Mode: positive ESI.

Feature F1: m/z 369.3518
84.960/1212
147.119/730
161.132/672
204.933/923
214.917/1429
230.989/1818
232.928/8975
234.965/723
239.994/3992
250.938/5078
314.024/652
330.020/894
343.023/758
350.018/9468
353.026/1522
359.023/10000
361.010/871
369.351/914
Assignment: The ion is C27H45+. A better scan would help confirm this. Much of the strong signal is not assigned to this ion. It comes off at 13 s.

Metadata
Source: Homo sapiens
MS platform: Q Exactive
Preparation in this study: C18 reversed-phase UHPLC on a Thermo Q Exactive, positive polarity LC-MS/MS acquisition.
Method: C18 RP-UHPLC, positive mode, Q Exactive
Material: blood plasma
Data set: ONR HumanStudy
